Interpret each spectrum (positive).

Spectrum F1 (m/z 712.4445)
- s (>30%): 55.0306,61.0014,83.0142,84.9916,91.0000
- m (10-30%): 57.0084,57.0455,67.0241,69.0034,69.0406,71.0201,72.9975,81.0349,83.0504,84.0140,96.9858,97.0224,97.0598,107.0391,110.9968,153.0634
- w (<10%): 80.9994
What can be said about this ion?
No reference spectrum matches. Formula: undetermined. Fragments with one fitting formula: 83.0504 C5H7O+, 57.0455 C2H5N2+. tR 2.4 min.

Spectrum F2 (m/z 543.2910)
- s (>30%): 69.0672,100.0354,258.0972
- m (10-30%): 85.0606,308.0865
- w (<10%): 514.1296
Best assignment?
Composition C26H48KO9+; not identified further. Another ion of the same compound would help confirm this. Much of the strong signal is not assigned to this ion. tR 2.5 min.

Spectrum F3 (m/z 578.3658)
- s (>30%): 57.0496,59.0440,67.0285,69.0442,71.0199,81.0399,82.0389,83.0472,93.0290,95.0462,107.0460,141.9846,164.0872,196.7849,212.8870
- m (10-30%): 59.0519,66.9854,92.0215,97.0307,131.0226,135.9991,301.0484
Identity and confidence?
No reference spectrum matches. Formula: undetermined. Fragments with one fitting formula: 69.0442 C3H5N2+, 67.0285 C3H3N2+. tR 2.8 min.

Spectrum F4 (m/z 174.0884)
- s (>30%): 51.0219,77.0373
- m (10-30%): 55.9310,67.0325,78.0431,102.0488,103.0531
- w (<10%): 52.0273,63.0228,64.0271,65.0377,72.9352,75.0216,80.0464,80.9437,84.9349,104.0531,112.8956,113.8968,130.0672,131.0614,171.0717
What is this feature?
Ion C9H13NNaO+, likely [M+Na]+ of C9H13NO; structure open. Another ion of the same compound would help confirm this. tR 0.8 min.
Annotated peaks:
- 63.0228 C5H3+
- 65.0377 C5H5+
- 80.0464 C3H7NNa+ loss of C6H6O

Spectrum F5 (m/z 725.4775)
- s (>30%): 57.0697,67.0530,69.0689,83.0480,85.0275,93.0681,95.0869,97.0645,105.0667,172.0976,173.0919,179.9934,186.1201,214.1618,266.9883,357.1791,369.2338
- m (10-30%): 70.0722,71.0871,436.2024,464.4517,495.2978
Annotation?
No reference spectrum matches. Formula: undetermined. Fragments with one fitting formula: 69.0689 C5H9+, 57.0697 C4H9+. tR 3.0 min.

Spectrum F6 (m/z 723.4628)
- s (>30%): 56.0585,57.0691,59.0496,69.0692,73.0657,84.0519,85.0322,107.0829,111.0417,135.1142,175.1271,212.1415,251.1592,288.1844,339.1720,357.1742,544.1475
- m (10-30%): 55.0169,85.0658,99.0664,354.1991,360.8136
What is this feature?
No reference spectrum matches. Formula: undetermined. Fragments with one fitting formula: 85.0658 C5H9O+, 73.0657 C4H9O+, 69.0692 C5H9+, 59.0496 C3H7O+, 57.0691 C4H9+, 55.0169 C3H3O+. tR 3.0 min.

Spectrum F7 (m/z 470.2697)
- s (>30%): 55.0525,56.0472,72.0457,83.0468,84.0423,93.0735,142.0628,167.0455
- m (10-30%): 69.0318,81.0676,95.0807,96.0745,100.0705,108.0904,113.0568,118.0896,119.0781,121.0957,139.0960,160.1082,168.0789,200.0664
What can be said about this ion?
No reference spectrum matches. Formula: undetermined. Fragments with one fitting formula: 121.0957 C4H13N2O2+, 72.0457 C3H6NO+, 55.0525 C4H7+. tR 1.8 min.

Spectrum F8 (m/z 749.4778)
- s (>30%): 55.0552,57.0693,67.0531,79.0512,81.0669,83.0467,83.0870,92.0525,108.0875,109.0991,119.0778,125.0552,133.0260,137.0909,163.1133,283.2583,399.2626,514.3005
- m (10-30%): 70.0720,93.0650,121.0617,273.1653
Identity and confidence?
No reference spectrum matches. Formula: undetermined. Fragments with one fitting formula: 57.0693 C4H9+, 55.0552 C4H7+. tR 3.0 min.

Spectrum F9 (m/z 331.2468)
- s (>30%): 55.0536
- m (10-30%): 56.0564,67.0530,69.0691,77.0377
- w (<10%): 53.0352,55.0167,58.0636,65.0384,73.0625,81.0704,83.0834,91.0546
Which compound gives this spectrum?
Ion C18H35O5+, likely [M+H]+ of C18H34O5; structure open. tR 2.3 min.
Annotated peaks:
- 55.0167 C3H3O+
- 55.0536 C4H7+
- 65.0384 C5H5+
- 67.0530 C5H7+
- 69.0691 C5H9+
- 77.0377 C6H5+
- 81.0704 C6H9+
- 91.0546 C7H7+
Chance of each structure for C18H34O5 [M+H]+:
- 9-(9-hydroxynonoxy)-9-oxononanoic acid, O=C(O)CCCCCCCC(=O)OCCCCCCCCCO (0.10)
- 9-(9-hydroxynonanoyloxy)nonanoic acid, O=C(O)CCCCCCCCOC(=O)CCCCCCCCO (0.06)
- 10-(8-hydroxyoctoxy)-10-oxodecanoic acid, O=C(O)CCCCCCCCC(=O)OCCCCCCCCO (0.06)
- O=C(O)CCCCCCC(=O)OCCCCCCCCCCO (in silico) (0.04)
- other (0.74)

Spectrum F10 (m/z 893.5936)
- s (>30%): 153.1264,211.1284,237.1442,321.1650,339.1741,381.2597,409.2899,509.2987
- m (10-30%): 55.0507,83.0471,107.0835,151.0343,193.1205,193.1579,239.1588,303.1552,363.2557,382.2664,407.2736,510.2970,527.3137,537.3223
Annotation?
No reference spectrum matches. Formula: undetermined. tR 3.3 min.

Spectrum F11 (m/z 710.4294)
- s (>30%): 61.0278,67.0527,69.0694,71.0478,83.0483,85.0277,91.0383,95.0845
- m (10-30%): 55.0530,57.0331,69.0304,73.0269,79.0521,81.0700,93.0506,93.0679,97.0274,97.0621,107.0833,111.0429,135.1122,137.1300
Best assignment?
Tentative composition C33H61N5NaO10+. Another ion of the same compound would help confirm this. tR 2.3 min.
Annotated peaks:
- 55.0530 C4H7+
- 57.0331 C3H5O+
- 61.0278 C2H5O2+
- 69.0304 C2H6NaO+
- 69.0694 C5H9+
- 71.0478 C4H7O+
- 81.0700 C6H9+
- 83.0483 C5H7O+
- 85.0277 C4H5O2+
- 91.0383 C3H7O3+
- 97.0274 C5H5O2+
- 97.0621 C4H10NaO+
- 135.1122 C5H15N2O2+

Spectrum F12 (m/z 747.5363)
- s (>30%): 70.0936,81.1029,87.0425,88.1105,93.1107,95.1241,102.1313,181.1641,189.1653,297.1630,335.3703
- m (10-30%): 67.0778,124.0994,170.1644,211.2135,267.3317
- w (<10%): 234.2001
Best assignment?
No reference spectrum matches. Formula: undetermined. Fragments with one fitting formula: 88.1105 C5H14N+, 87.0425 C4H7O2+. tR 3.4 min.

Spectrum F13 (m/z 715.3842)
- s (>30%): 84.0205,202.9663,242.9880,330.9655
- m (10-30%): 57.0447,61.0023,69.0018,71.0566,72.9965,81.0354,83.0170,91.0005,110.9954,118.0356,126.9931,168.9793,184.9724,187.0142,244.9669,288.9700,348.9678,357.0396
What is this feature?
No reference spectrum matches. Formula: undetermined. Fragments with one fitting formula: 57.0447 C2H5N2+. tR 2.3 min.

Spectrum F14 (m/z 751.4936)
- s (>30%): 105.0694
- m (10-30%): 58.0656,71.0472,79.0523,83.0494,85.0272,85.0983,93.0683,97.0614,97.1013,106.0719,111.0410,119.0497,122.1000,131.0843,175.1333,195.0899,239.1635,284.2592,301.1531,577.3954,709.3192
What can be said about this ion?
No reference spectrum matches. Formula: undetermined. Fragments with one fitting formula: 97.1013 C7H13+, 58.0656 C3H8N+. tR 3.1 min.

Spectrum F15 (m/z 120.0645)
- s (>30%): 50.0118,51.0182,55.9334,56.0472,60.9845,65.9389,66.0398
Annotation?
Tentative composition C4H10NO3+. Much of the strong signal is not assigned to this ion. tR 0.7 min.

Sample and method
Organism or sample type: Antarctic bacteria
MS platform: Agilent QTOF
Study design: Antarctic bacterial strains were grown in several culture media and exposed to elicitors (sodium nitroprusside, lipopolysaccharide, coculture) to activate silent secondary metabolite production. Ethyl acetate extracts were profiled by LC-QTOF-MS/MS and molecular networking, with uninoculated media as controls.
Medium: IMA
Dataset: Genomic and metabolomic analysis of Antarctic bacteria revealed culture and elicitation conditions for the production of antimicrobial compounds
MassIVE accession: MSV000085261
